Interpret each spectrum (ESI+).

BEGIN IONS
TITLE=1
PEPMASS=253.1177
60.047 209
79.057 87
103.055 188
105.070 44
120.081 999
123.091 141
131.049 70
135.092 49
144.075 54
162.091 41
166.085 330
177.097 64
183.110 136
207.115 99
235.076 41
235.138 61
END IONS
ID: [M+H]+ of C12H16N2O4; a weak lead is Ser-phe, NC(CO)C(=O)NC(Cc1ccccc1)C(=O)O or something close to it. Likely class: Carboxylic acids and derivatives. Confidence 0.57. Retention time: 3.1 min.
Possible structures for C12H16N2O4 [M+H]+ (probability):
  Ser-phe, NC(CO)C(=O)NC(Cc1ccccc1)C(=O)O 0.31
  H-Phe-Ser-OH, NC(Cc1ccccc1)C(=O)NC(CO)C(=O)O 0.10
  something else 0.59

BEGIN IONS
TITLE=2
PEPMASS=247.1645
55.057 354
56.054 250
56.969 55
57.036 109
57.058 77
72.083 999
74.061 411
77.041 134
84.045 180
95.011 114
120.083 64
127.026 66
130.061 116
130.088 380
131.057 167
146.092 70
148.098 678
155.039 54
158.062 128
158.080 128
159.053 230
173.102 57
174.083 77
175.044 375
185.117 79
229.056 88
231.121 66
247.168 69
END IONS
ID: Small ions: 148.098 C6H14NO3+, 84.045 C4H6NO+, 74.061 C3H8NO+. No formula scored well. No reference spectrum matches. Retention time: 3.0 min.

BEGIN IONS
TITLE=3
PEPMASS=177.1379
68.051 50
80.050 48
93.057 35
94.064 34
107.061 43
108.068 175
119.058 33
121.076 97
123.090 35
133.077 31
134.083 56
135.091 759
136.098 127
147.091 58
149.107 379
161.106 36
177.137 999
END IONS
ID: Losses from the precursor: C2H4 to 149.107, C3H6 to 135.091, C4H8 to 121.076. Small ions: 121.076 C7H9N2+, 80.050 C5H6N+. Ranked ion formulas (unconfirmed): C11H17N2+ (65% of fragment height). The first would be C11H16N2 as [M+H]+. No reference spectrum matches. Retention time: 3.0 min.

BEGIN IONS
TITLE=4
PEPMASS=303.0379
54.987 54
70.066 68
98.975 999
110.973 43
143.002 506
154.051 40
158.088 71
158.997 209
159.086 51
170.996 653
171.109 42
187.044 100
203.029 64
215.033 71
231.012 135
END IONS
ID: Losses from the precursor: C5H8O4 to 170.996. Small ions: 70.066 C4H8N+. No formula scored well. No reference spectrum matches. Retention time: 3.0 min.

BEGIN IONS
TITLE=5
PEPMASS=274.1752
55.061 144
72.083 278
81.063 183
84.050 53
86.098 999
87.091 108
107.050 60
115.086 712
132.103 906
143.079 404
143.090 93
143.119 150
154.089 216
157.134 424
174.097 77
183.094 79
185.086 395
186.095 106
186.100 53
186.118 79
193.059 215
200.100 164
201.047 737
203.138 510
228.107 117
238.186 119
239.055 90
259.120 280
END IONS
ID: Best ion formula, uncertain: C12H24N3O4+. Likely class: Carboxylic acids and derivatives. Confidence 0.59. Retention time: 3.1 min.
Possible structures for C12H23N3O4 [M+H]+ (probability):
  Ala-Ala-Leu, CC(C)CC(NC(=O)C(C)NC(=O)C(C)N)C(=O)O 0.19
  Ala-Ala-Ile, CCC(C)C(NC(=O)C(C)NC(=O)C(C)N)C(=O)O 0.08
  something else 0.73

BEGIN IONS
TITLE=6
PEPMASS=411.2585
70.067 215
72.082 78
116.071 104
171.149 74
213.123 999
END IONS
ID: [M+H]+ of C20H34N4O5; probably CC(C)C(N)C(=O)NC(C(=O)N1CCCC1C(=O)N1CCCC1C(=O)O)C(C)C or a near isomer. Likely class: Polypeptides. Confidence 0.76. Retention time: 3.1 min.
Possible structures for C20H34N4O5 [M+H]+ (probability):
  CC(C)C(N)C(=O)NC(C(=O)N1CCCC1C(=O)N1CCCC1C(=O)O)C(C)C 0.76
  something else 0.24

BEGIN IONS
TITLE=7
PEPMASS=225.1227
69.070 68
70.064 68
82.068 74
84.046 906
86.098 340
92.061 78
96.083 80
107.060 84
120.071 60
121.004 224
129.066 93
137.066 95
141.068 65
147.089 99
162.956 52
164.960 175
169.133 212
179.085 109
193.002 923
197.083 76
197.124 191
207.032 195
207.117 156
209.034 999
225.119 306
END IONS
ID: Fragments: 169.133 C9H17N2O+, 129.066 C5H9N2O2+. Likely formula C11H16N2O3 ([M+H]+, ion C11H17N2O3+). Some main peaks are unassigned, so the spectrum may be mixed. Retention time: 3.1 min.

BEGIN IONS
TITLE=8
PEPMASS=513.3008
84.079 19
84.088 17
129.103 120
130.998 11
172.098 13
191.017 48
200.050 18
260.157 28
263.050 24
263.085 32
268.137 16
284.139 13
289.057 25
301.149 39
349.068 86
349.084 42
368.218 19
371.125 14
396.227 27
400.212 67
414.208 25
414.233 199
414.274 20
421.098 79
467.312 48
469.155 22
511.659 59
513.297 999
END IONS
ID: Small ions: 172.098 C8H14NO3+, 129.103 C6H13N2O+. No formula scored well. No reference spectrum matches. Retention time: 3.1 min.

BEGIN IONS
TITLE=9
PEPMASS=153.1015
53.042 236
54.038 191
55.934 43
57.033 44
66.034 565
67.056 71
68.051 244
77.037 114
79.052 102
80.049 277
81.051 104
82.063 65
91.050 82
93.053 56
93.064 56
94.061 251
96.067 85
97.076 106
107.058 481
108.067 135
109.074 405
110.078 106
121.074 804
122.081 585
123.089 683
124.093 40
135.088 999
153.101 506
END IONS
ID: Small ions: 108.067 C3H10NO3+, 97.076 C5H9N2+, 80.049 C5H6N+, 66.034 C4H4N+. No formula scored well. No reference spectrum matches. Retention time: 3.1 min.

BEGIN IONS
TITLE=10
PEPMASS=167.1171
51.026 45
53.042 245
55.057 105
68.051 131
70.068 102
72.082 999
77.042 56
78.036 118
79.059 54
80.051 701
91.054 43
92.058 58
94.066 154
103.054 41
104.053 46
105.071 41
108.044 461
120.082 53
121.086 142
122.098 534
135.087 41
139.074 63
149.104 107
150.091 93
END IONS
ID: Losses from the precursor: C3H9N to 108.044. Best ion formula, uncertain: C9H15N2O+. This ion alone may not settle the call. Retention time: 3.0 min.

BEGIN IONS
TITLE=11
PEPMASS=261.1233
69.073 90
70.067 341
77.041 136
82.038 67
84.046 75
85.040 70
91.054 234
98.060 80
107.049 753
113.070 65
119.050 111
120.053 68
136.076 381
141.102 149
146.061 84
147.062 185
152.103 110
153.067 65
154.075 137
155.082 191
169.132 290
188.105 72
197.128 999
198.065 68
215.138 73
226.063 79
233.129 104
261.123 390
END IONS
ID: Losses from the precursor: CO to 233.129. Ion formula C14H17N2O3+; adduct and structure open. Retention time: 3.1 min.

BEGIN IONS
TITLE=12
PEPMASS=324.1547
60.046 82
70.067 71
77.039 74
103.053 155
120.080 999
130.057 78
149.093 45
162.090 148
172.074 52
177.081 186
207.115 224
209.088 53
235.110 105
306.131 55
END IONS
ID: Best ion formula, uncertain: C15H22N3O5+. A better scan would help confirm this. Retention time: 3.0 min.

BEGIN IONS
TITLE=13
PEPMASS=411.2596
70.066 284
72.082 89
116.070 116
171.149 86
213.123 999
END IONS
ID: [M+H]+ of C20H34N4O5; probably CC(C)C(N)C(=O)NC(C(=O)N1CCCC1C(=O)N1CCCC1C(=O)O)C(C)C or a near isomer. Likely class: Polypeptides. Confidence 0.75. Retention time: 3.1 min.
Possible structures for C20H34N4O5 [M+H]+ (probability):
  CC(C)C(N)C(=O)NC(C(=O)N1CCCC1C(=O)N1CCCC1C(=O)O)C(C)C 0.75
  something else 0.25

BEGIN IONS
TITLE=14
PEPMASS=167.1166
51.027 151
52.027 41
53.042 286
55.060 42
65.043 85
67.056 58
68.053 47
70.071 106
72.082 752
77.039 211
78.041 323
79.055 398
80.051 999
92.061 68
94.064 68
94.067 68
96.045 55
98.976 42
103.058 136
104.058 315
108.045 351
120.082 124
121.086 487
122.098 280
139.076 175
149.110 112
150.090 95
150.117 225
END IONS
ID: Losses from the precursor: C3H9N to 108.045. Small ions: 121.086 C5H13O3+, 96.045 C5H6NO+, 77.039 C6H5+. No formula scored well. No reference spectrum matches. Retention time: 3.0 min.

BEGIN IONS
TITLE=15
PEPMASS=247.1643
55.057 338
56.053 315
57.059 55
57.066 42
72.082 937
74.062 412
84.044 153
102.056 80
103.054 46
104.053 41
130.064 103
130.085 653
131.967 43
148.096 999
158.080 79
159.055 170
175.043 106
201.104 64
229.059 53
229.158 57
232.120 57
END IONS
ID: Small ions: 102.056 C4H8NO2+, 84.044 C4H6NO+. No formula scored well. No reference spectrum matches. Retention time: 3.0 min.

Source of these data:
Source given for the study: vinegar
Acquired on: Agilent 5977B,  TripleTOF5600
Material: commercial vinegar
Data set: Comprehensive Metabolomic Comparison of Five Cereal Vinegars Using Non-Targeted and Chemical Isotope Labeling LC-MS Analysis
